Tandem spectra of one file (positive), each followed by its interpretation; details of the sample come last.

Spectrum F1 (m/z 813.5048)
(125.096,93) C8H13O+
(143.107,17) C8H15O2+
(217.123,22) C14H17O2+
(223.169,16) C14H23O2+
(235.133,62) C14H19O3+
(236.137,13)
(239.128,23) C13H19O4+
(247.133,18) C15H19O3+
(253.144,100) C14H21O4+
(254.148,19)
(347.222,15) C21H31O4+
(369.206,14) C23H29O4+
(387.217,20) C23H31O5+
(405.227,18) C23H33O6+
(469.258,22)
(487.270,21)
(505.280,16) C28H41O8+
(517.280,14)
Annotation: Ion C43H73O14+, likely [M+H]+ of C43H72O14; structure open. Confidence 0.78. Retention 2176 s.

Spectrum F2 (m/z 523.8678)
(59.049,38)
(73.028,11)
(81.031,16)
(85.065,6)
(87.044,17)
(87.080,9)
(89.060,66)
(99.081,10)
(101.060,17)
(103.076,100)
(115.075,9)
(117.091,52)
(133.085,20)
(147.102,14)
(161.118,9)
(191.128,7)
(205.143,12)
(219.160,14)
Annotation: Fragments with one fitting formula: 161.118 C8H17O3+, 99.081 C6H11O+, 89.060 C4H9O2+, 87.044 C4H7O2+, 73.028 C3H5O2+, 59.049 C3H7O+. Retention 2200 s.

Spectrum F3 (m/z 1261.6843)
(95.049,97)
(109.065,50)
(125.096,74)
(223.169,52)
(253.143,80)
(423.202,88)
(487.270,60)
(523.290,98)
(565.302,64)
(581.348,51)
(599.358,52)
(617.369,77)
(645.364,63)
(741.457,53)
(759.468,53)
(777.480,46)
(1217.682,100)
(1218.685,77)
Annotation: Mass differences fit CO2 to 1217.682. Retention 2175 s.

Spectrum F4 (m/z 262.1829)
(118.065,4) C8H8N+
(148.112,5) C10H14N+
(160.075,3) C10H10NO+
(176.107,5) C11H14NO+
(183.035,3)
(186.091,5)
(187.100,6)
(188.106,6) C12H14NO+
(200.107,9) C13H14NO+
(201.113,5)
(202.122,10) C13H16NO+
(202.159,8) C14H20N+
(230.030,3)
(230.154,46) C15H20NO+
(231.157,11)
(232.170,61) C15H22NO+
(233.173,11)
(262.180,100) precursor
Annotation: Ion C16H24NO2+, likely [M+H]+ of C16H23NO2; structure open. Confidence 0.87. Retention 2189 s.

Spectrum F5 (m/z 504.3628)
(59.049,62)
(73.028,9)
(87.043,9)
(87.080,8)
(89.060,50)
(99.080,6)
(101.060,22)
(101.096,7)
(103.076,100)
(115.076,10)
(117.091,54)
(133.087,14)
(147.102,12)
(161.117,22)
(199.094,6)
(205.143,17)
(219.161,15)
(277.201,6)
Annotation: Fragments with one fitting formula: 147.102 C7H15O3+, 89.060 C4H9O2+, 87.043 C4H7O2+, 73.028 C3H5O2+, 59.049 C3H7O+. Retention 2198 s.

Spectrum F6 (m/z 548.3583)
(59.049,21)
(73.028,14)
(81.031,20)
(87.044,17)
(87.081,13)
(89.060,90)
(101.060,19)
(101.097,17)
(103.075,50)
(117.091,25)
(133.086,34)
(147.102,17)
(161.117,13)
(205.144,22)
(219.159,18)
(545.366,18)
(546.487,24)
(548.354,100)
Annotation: Fragments with one fitting formula: 101.097 C6H13O+, 89.060 C4H9O2+, 87.044 C4H7O2+, 73.028 C3H5O2+, 59.049 C3H7O+. Retention 2195 s.

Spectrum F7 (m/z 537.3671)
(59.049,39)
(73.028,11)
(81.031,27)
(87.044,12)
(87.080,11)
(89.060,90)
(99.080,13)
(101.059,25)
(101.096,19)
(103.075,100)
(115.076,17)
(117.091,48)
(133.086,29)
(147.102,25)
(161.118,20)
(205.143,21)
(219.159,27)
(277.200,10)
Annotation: Candidate ion formulas, none certain: C27H53O10+ (92% of fragment height). Fragments with one fitting formula: 115.076 C6H11O2+, 89.060 C4H9O2+, 87.044 C4H7O2+, 73.028 C3H5O2+, 59.049 C3H7O+. Retention 2185 s.

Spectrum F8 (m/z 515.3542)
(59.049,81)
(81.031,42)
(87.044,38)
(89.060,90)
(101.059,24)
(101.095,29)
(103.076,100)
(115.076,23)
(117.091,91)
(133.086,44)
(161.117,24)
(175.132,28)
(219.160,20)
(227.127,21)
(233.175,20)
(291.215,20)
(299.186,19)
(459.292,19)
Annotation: Fragments with one fitting formula: 89.060 C4H9O2+, 87.044 C4H7O2+, 59.049 C3H7O+. Retention 2196 s.

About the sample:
Species: Nocardia
Instrument: maXis
Preparation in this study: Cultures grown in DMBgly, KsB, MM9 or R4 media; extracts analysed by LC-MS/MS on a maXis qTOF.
Strain: IFM0406
Medium: MM9
Project: Dataset Creation from GNPS Molcular Networking - Pseudomonas, streptomycetes, and Nocardia spp.
